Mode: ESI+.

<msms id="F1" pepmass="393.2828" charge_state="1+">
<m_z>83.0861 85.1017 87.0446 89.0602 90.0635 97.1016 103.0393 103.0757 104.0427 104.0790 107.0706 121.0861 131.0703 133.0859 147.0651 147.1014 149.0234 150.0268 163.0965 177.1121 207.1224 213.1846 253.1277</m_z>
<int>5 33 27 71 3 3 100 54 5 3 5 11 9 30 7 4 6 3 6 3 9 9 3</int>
<label>"C6H11+" "C6H13+" "C4H7O2+" "C4H9O2+" "" "" "C4H7O3+" "C5H11O2+" "" "" "C4H11O3+" "C5H13O3+" "C6H11O3+" "C6H13O3+" "C6H11O4+" "C7H15O3+" "" "" "C7H15O4+" "" "C9H19O5+" "C13H25O2+" ""</label>
</msms>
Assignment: [M+H]+ of C20H40O7; a weak lead is 2-[2-[2-[2-(2-decoxyethoxy)ethoxy]ethoxy]ethoxy]acetic acid, CCCCCCCCCCOCCOCCOCCOCCOCC(=O)O or something close to it. Observed at 5.3 min.
Chance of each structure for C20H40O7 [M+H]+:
  2-[2-[2-[2-(2-decoxyethoxy)ethoxy]ethoxy]ethoxy]acetic acid, CCCCCCCCCCOCCOCCOCCOCCOCC(=O)O 0.64
  other 0.36

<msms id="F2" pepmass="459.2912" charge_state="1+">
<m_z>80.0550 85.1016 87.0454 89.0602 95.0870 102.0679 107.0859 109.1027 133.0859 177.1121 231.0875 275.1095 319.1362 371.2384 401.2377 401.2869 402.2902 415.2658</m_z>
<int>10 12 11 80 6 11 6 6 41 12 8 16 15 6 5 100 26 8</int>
<label>"" "C6H13+" "" "C4H9O2+" "" "" "C8H11+" "" "C6H13O3+" "C8H17O4+" "" "C10H20NaO7+" "C12H24NaO8+" "" "" "C20H42NaO6+ (C2H2O2 lost)" "" "C20H40NaO7+ (C2H4O lost)"</label>
</msms>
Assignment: [M+Na]+ of C22H44O8; a weak lead is CCCCCCCCCCOCCOCCOCCOCCOCCOCC(=O)O or something close to it. Observed at 5.3 min.
Chance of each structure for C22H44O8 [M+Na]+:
  CCCCCCCCCCOCCOCCOCCOCCOCCOCC(=O)O 0.62
  other 0.38

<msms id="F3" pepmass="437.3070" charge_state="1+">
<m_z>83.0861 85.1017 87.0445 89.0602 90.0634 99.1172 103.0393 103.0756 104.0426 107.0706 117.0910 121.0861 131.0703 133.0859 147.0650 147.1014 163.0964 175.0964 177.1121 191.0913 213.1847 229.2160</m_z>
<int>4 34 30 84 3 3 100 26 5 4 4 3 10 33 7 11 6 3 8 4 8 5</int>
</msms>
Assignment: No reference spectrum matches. No confident formula. By mass alone: 147.1014 C7H15O3+, 133.0859 C6H13O3+, 131.0703 C6H11O3+, 103.0756 C5H11O2+, 103.0393 C4H7O3+, 89.0602 C4H9O2+, 87.0445 C4H7O2+, 85.1017 C6H13+. Possible markers: 133.0859 (polyethylene glycol unit), 89.0602 (polyethylene glycol unit). Observed at 5.3 min.

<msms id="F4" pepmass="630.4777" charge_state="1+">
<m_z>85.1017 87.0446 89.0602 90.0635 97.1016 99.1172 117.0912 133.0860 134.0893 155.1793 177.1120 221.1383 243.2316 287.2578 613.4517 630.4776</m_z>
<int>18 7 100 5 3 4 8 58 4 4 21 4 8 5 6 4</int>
<label>"C6H13+" "C4H7O2+" "C4H9O2+" "" "" "" "C6H13O2+" "C6H13O3+" "" "" "C8H17O4+" "" "C15H31O2+" "C17H35O3+" "C31H65O11+ (NH3 lost)" "C31H68NO11+ precursor"</label>
</msms>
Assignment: [M+NH4]+ of C31H64O11; a weak lead is CCCCCCCCCCCOCCOCCOCCOCCOCCOCCOCCOCCOCCOCCO or something close to it. Likely class: Organooxygen compounds. Observed at 5.4 min.
Chance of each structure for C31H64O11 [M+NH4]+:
  CCCCCCCCCCCOCCOCCOCCOCCOCCOCCOCCOCCOCCOCCO 0.58
  other 0.42

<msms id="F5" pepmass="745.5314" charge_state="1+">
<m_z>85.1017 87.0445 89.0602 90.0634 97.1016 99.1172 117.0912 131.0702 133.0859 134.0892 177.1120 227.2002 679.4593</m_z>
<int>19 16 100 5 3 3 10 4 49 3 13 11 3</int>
<label>"C6H13+" "C4H7O2+" "C4H9O2+" "" "" "" "C6H13O2+" "C6H11O3+" "C6H13O3+" "" "C8H17O4+" "C14H27O2+" ""</label>
</msms>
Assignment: Likely formula C37H76O14 ([M+H]+, ion C37H77O14+). Likely class: Organooxygen compounds. Observed at 5.4 min.
Chance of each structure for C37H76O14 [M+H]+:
  CCCCCCCCCCCOCCOCCOCCOCCOCCOCCOCCOCCOCCOCCOCCOCCOCCO 0.44
  other 0.56

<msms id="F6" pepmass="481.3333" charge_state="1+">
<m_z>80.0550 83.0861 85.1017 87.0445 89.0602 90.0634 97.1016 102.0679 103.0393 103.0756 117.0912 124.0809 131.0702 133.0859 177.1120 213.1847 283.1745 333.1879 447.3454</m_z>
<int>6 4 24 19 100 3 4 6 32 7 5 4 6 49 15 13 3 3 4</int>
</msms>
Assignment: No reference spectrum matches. No confident formula. By mass alone: 133.0859 C6H13O3+, 131.0702 C6H11O3+, 103.0756 C5H11O2+, 103.0393 C4H7O3+, 89.0602 C4H9O2+, 87.0445 C4H7O2+, 85.1017 C6H13+. Possible markers: 133.0859 (polyethylene glycol unit), 89.0602 (polyethylene glycol unit). Observed at 5.3 min.

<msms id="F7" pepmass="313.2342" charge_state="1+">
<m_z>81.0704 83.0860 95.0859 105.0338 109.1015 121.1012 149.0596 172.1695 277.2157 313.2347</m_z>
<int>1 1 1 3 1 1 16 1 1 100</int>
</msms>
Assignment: Composition C16H34NaO4+; not identified further. Another ion of the same compound would help confirm this. Observed at 5.3 min.

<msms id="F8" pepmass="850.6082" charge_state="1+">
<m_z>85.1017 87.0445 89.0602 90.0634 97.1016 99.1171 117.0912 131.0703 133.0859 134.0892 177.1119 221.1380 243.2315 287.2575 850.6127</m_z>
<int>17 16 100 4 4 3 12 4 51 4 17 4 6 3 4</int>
<label>"C6H13+" "C4H7O2+" "C4H9O2+" "" "" "" "C6H13O2+" "C6H11O3+" "C6H13O3+" "" "C8H17O4+" "" "C15H31O2+" "" "C41H88NO16+ precursor"</label>
</msms>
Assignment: [M+NH4]+ of C41H84O16; a weak lead is CCCCCCCCCCCOCCOCCOCCOCCOCCOCCOCCOCCOCCOCCOCCOCCOCCOCCOCCO or something close to it. Likely class: Organooxygen compounds. Observed at 5.3 min.
Chance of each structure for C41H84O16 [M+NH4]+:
  CCCCCCCCCCCOCCOCCOCCOCCOCCOCCOCCOCCOCCOCCOCCOCCOCCOCCOCCO 0.40
  other 0.60

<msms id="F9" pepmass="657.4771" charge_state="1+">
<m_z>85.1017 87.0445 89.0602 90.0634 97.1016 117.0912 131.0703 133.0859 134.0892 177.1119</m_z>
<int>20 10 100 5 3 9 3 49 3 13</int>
<label>"C6H13+" "C4H7O2+" "C4H9O2+" "" "" "C6H13O2+" "" "C6H13O3+" "" "C8H17O4+"</label>
</msms>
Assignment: [M+H]+ of C33H68O12; a weak lead is CCCCCCCCCCCOCCOCCOCCOCCOCCOCCOCCOCCOCCOCCOCCO or something close to it. Likely class: Organooxygen compounds. Observed at 5.3 min.
Chance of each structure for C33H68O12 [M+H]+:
  CCCCCCCCCCCOCCOCCOCCOCCOCCOCCOCCOCCOCCOCCOCCO 0.52
  other 0.48

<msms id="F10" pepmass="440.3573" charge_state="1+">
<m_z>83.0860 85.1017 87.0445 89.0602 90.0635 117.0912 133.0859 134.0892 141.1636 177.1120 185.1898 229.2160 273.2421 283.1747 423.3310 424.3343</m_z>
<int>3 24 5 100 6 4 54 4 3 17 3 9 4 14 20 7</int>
<label>"" "C6H13+" "C4H7O2+" "C4H9O2+" "" "" "C6H13O3+" "" "" "C8H17O4+" "" "C14H29O2+" "" "C12H27O7+" "C22H47O7+ (NH3 lost)" ""</label>
</msms>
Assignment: [M+NH4]+ of C22H46O7; a weak lead is CCCCCCCCCCOCCOCCOCCOCCOCCOCCO or something close to it. Likely class: Organooxygen compounds. Observed at 5.4 min.
Chance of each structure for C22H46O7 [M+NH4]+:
  CCCCCCCCCCOCCOCCOCCOCCOCCOCCO 0.45
  CC(C)CCCCCCCOCCOCCOCCOCCOCCOCCO 0.06
  other 0.49

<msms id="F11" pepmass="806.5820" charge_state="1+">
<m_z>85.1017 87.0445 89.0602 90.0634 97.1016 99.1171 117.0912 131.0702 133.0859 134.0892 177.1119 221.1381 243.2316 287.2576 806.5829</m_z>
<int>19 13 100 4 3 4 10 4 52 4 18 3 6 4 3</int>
<label>"C6H13+" "C4H7O2+" "C4H9O2+" "" "" "" "C6H13O2+" "C6H11O3+" "C6H13O3+" "" "C8H17O4+" "" "C15H31O2+" "" "C39H84NO15+ precursor"</label>
</msms>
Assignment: Likely formula C39H80O15 ([M+NH4]+, ion C39H84NO15+). Likely class: Organooxygen compounds. Observed at 5.3 min.
Chance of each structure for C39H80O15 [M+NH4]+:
  CCCCCCCCCCCOCCOCCOCCOCCOCCOCCOCCOCCOCCOCCOCCOCCOCCOCCO 0.30
  other 0.70

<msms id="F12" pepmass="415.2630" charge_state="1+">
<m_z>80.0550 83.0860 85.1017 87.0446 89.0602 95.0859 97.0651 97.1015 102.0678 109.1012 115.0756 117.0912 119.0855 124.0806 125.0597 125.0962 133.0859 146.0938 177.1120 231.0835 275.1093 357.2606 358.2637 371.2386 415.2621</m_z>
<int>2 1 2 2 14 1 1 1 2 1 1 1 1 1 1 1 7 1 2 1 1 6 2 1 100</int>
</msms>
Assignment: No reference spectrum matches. No confident formula. By mass alone: 133.0859 C6H13O3+, 125.0962 C8H13O+, 115.0756 C6H11O2+, 97.1015 C7H13+, 89.0602 C4H9O2+, 87.0446 C4H7O2+, 85.1017 C6H13+, 83.0860 C6H11+. Possible markers: 133.0859 (polyethylene glycol unit), 89.0602 (polyethylene glycol unit). Observed at 5.3 min.

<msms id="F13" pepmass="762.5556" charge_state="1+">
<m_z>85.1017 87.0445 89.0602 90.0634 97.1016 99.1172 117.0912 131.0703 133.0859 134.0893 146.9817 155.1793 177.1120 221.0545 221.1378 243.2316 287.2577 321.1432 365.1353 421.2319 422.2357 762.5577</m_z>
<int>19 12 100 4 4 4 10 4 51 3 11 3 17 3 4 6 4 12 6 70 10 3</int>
<label>"C6H13+" "C4H7O2+" "C4H9O2+" "" "C7H13+" "" "C6H13O2+" "C6H11O3+" "C6H13O3+" "" "" "" "C8H17O4+" "" "" "C15H31O2+" "C17H35O3+" "" "" "" "" "C37H80NO14+ precursor"</label>
</msms>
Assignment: [M+NH4]+ of C37H76O14; a weak lead is CCCCCCCCCCCOCCOCCOCCOCCOCCOCCOCCOCCOCCOCCOCCOCCOCCO or something close to it. Likely class: Organooxygen compounds. Observed at 5.3 min.
Chance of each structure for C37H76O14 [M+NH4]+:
  CCCCCCCCCCCOCCOCCOCCOCCOCCOCCOCCOCCOCCOCCOCCOCCOCCO 0.41
  other 0.59

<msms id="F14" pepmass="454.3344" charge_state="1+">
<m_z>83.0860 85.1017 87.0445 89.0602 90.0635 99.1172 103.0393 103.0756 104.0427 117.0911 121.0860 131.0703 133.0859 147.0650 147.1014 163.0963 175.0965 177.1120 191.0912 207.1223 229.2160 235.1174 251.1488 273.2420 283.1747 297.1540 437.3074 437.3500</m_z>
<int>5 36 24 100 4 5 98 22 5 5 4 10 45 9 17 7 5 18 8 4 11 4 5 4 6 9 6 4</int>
<label>"C6H11+" "C6H13+" "C4H7O2+" "C4H9O2+" "" "C7H15+" "C4H7O3+" "C5H11O2+" "" "C6H13O2+" "" "C6H11O3+" "C6H13O3+" "C6H11O4+" "C7H15O3+" "C7H15O4+" "C8H15O4+" "C8H17O4+" "C8H15O5+" "" "C14H29O2+" "C10H19O6+" "C11H23O6+" "" "C12H27O7+" "C12H25O8+" "" ""</label>
</msms>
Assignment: [M+NH4]+ of C22H44O8; a weak lead is CCCCCCCCCCOCCOCCOCCOCCOCCOCC(=O)O or something close to it. Observed at 5.3 min.
Chance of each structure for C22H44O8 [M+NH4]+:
  CCCCCCCCCCOCCOCCOCCOCCOCCOCC(=O)O 0.56
  other 0.44

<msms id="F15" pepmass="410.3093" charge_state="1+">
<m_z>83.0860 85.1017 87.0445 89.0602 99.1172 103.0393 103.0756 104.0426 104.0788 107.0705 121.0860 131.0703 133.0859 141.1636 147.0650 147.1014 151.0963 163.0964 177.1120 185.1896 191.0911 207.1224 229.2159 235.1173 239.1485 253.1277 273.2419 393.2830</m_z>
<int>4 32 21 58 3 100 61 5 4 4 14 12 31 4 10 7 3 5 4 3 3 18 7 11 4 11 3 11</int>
<label>"" "C6H13+" "C4H7O2+" "C4H9O2+" "" "C4H7O3+" "C5H11O2+" "" "" "C4H11O3+" "C5H13O3+" "C6H11O3+" "C6H13O3+" "" "C6H11O4+" "C7H15O3+" "" "C7H15O4+" "" "" "" "C9H19O5+" "C14H29O2+" "" "" "C10H21O7+" "" "C20H41O7+ (NH3 lost)"</label>
</msms>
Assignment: [M+NH4]+ of C20H40O7; a weak lead is 2-[2-[2-[2-(2-decoxyethoxy)ethoxy]ethoxy]ethoxy]acetic acid, CCCCCCCCCCOCCOCCOCCOCCOCC(=O)O or something close to it. Likely class: Carboxylic acids and derivatives. Observed at 5.3 min.
Chance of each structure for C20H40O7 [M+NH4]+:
  2-[2-[2-[2-(2-decoxyethoxy)ethoxy]ethoxy]ethoxy]acetic acid, CCCCCCCCCCOCCOCCOCCOCCOCC(=O)O 0.63
  other 0.37

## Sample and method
Source given for the study: drinking fountain
Acquired on: Q Exactive
Preparation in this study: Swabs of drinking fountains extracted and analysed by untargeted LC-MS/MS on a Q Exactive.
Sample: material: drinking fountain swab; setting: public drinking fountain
Dataset: Wide MS Course Human Habitat Group 5
